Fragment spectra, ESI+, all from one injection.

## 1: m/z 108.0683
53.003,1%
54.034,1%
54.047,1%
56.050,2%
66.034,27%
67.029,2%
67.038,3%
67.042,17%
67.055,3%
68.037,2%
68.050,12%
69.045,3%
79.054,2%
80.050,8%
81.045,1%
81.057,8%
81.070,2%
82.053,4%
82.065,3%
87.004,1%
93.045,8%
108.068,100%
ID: Precursor loses HCN to 81.057. By mass alone: 93.045 C5H5N2+, 81.045 C4H5N2+, 80.050 C5H6N+, 79.054 C6H7+, 69.045 C3H5N2+, 68.050 C4H6N+, 67.055 C5H7+, 67.029 C3H3N2+, 66.034 C4H4N+. Eluted at 7.0 min.

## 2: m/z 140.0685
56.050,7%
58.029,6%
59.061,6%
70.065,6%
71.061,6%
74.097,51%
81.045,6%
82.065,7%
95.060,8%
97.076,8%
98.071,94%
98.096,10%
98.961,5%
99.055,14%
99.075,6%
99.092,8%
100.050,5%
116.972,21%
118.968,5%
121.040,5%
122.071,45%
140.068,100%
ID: By mass alone: 99.055 C4H7N2O+, 98.071 C4H8N3+, 95.060 C5H7N2+, 81.045 C4H5N2+, 71.061 C3H7N2+, 70.065 C4H8N+, 59.061 C2H7N2+, 58.029 C2H4NO+, 56.050 C3H6N+. Eluted at 7.0 min.

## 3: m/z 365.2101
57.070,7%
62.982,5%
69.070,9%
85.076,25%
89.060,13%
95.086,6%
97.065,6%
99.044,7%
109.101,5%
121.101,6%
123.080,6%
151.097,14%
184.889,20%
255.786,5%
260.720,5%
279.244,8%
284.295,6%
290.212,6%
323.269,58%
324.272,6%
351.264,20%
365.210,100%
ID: By mass alone: 151.097 C6H15O4+, 123.080 C8H11O+, 121.101 C9H13+, 109.101 C8H13+, 99.044 C5H7O2+, 97.065 C6H9O+, 95.086 C7H11+, 89.060 C4H9O2+, 85.076 C4H9N2+, 69.070 C5H9+, 57.070 C4H9+. Eluted at 7.0 min.

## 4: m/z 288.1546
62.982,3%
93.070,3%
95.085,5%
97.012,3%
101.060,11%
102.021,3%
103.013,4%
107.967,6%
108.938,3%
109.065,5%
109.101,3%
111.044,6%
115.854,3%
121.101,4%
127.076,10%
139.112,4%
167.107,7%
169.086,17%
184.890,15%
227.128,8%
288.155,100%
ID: By mass alone: 169.086 C9H13O3+, 127.076 C7H11O2+, 121.101 C9H13+, 111.044 C6H7O2+, 109.101 C8H13+, 109.065 C7H9O+, 101.060 C5H9O2+, 95.085 C7H11+, 93.070 C7H9+. Eluted at 7.0 min.

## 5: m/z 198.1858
55.055,9% "C4H7+"
62.982,9%
69.070,19% "C5H9+"
74.097,10% "C4H12N+"
81.070,18% "C6H9+"
83.086,15% "C6H11+"
86.060,9% "C4H8NO+"
90.977,100%
93.070,10% "C7H9+"
95.086,13% "C7H11+"
97.101,9% "C7H13+"
100.076,14% "C5H10NO+"
107.086,14% "C8H11+"
121.101,9% "C9H13+"
128.107,12% "C7H14NO+"
135.117,12% "C10H15+"
158.154,12% "C9H20NO+"
159.067,14%
163.148,14% "C12H19+"
172.076,39%
180.077,8%
198.186,26% "C12H24NO+ (precursor)"
ID: Likely formula C12H23NO ([M+H]+, ion C12H24NO+). Confidence 0.84. Eluted at 7.1 min.

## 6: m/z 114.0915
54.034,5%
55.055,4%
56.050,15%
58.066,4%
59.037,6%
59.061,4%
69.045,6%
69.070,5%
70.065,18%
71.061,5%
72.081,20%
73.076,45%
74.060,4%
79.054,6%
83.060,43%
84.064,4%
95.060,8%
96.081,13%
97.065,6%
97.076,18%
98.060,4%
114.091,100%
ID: Likely formula C6H11NO ([M+H]+, ion C6H12NO+). Eluted at 7.1 min.

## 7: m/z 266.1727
55.055,3% "C4H7+"
69.070,4% "C5H9+"
71.086,2% "C5H11+"
81.070,3% "C6H9+"
83.086,5% "C6H11+"
90.977,18%
95.085,4% "C7H11+"
97.101,4% "C7H13+"
98.984,5%
107.085,2% "C8H11+"
109.065,2% "C7H9O+"
109.101,2% "C8H13+"
121.101,3% "C9H13+"
123.080,3% "C8H11O+"
135.117,3% "C10H15+"
149.133,2% "C11H17+"
158.964,7%
183.092,3%
184.889,2%
226.253,2%
250.178,2%
266.173,100% "C13H25NNaO3+ (precursor)"
ID: Ion formula C13H25NNaO3+; adduct and structure open. Another ion of the same compound would help confirm this. Confidence 0.94. Eluted at 7.1 min.

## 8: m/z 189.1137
66.034,12% "C4H4N+"
67.029,22% "C3H3N2+"
80.050,19% "C5H6N+"
106.905,45%
107.060,47% "C6H7N2+"
108.056,17% "C5H6N3+"
108.904,25%
110.071,18% "C5H8N3+"
122.071,12% "C6H8N3+"
124.087,13% "C6H10N3+"
132.988,55%
134.071,9% "C7H8N3+"
147.931,36%
148.075,18% "C7H8N4+•"
148.087,86% "C8H10N3+"
149.082,100% "C7H9N4+"
149.931,28%
150.090,22% "C7H10N4+•"
163.098,16% "C8H11N4+"
173.082,17% "C9H9N4+"
173.133,12%
189.114,61% "C10H13N4+ (precursor)"
ID: Tentative composition C10H13N4+. Confidence 0.69. Eluted at 7.1 min.

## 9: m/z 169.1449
59.061,47% "C2H7N2+"
70.065,16% "C4H8N+"
81.070,16% "C6H9+"
83.060,27% "C4H7N2+"
84.081,17% "C5H10N+"
85.076,17% "C4H9N2+"
98.071,30% "C4H8N3+"
100.112,42% "C6H14N+"
109.065,48%
109.076,16% "C6H9N2+"
110.071,31% "C5H8N3+"
111.044,33%
111.081,13%
111.092,100% "C6H11N2+"
113.107,18% "C6H13N2+"
123.081,28%
124.087,39% "C6H10N3+"
125.071,19%
126.103,20% "C6H12N3+"
127.075,22%
154.134,12%
169.145,34% "C8H17N4+ (precursor)"
ID: Likely formula C8H16N4 ([M+H]+, ion C8H17N4+). Confidence 0.81. Eluted at 7.1 min.

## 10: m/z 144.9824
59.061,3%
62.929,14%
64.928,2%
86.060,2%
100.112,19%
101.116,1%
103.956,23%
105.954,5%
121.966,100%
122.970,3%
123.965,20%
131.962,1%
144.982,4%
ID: Likely inorganic or metal-containing ion. Confidence 0.80. Eluted at 7.1 min.

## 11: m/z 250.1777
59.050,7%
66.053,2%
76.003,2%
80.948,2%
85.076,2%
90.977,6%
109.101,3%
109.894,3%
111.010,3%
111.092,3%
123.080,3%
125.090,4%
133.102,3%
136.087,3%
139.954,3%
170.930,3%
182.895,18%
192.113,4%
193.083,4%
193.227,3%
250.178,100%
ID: Ion formula C13H25NNaO2+; adduct and structure open. Another ion of the same compound would help confirm this. Eluted at 7.1 min.

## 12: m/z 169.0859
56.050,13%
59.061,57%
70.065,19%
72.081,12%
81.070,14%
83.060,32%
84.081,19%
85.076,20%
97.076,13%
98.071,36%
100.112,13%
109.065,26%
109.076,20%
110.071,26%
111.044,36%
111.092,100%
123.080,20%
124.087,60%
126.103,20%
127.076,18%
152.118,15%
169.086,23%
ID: Precursor loses C2H2O to 127.076, CH2O2 to 123.080, C2H4O2 to 109.065. By mass alone: 127.076 C7H11O2+, 124.087 C6H10N3+, 123.080 C8H11O+, 111.092 C6H11N2+, 111.044 C6H7O2+, 110.071 C5H8N3+, 109.076 C6H9N2+, 109.065 C7H9O+, 98.071 C4H8N3+, 97.076 C5H9N2+, 81.070 C6H9+, 59.061 C2H7N2+. Eluted at 7.2 min.

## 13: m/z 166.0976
56.050,4% "C3H6N+"
59.061,10% "C2H7N2+"
70.065,5% "C4H8N+"
81.045,4% "C4H5N2+"
83.060,15% "C4H7N2+"
84.081,4% "C5H10N+"
85.076,5% "C4H9N2+"
97.076,6% "C5H9N2+"
98.071,4% "C4H8N3+"
107.060,10% "C6H7N2+"
109.076,13% "C6H9N2+"
111.092,6% "C6H11N2+"
122.071,10% "C6H8N3+"
123.067,3%
123.079,4%
123.092,6% "C7H11N2+"
124.087,100% "C6H10N3+"
125.082,96%
126.103,6%
148.087,12% "C8H10N3+"
150.103,13%
166.098,32% "C8H12N3O+ (precursor)"
ID: Likely formula C8H11N3O ([M+H]+, ion C8H12N3O+). Confidence 0.87. Eluted at 7.2 min.
Structure candidates for C8H11N3O [M+H]+, most likely first: N-(2,5-dimethylpyrimidin-4-yl)acetamide, CC(=O)Nc1nc(C)ncc1C (in silico): 9%; CC(=O)Nc1cnc(C)nc1C (in silico): 4%; CC(=O)Nc1nc(C)cnc1C (in silico): 4%; none of these: 83%

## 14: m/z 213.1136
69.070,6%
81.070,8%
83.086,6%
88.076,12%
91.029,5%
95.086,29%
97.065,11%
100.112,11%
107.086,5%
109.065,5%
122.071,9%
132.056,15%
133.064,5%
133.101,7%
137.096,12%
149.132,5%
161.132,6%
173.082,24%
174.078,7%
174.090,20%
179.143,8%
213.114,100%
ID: Candidate ion formulas, none certain: C12H13N4+ 0.66. Top candidate: [M+H]+ of C12H12N4. Under C12H13N4+: fragment formulas: 173.082 C9H9N4+, 132.056 C7H6N3+, 122.071 C6H8N3+, 107.086 C8H11+, 91.029 C5H3N2+, 81.070 C6H9+, 69.070 C5H9+. Eluted at 7.2 min.

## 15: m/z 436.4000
57.070,100% "C4H9+"
59.050,64% "C3H7O+"
69.070,7% "C5H9+"
71.086,76% "C5H11+"
85.101,81% "C6H13+"
89.060,45%
99.117,6% "C7H15+"
111.117,6% "C8H15+"
117.091,20% "C6H13O2+"
133.086,19%
167.959,6%
168.107,7%
177.111,8%
221.929,7%
229.076,8%
239.149,18%
285.278,10%
368.191,8%
398.389,7%
ID: [M+NH4]+ of C24H50O5; a weak lead is CCCCCCCCCCCCOCC(C)OCC(C)OCC(C)OCC(C)O or something close to it. Confidence 0.56. Eluted at 7.3 min.
Structure candidates for C24H50O5 [M+NH4]+, most likely first: CCCCCCCCCCCCOCC(C)OCC(C)OCC(C)OCC(C)O: 56%; 2-[2-[2-(2-dodecoxypropoxy)propoxy]propoxy]propan-1-ol, CCCCCCCCCCCCOC(C)COC(C)COC(C)COC(C)CO: 21%; none of these: 23%

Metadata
Organism or sample type: Homo sapiens
Mass spectrometer: Q Exactive
Sample metadata: material: stool; method: positive mode, Q Exactive; clinical group: schizophrenia
Project: Schizophrenia and aging study
Tags: Metabolomics, Stool, LC/MS
Accession: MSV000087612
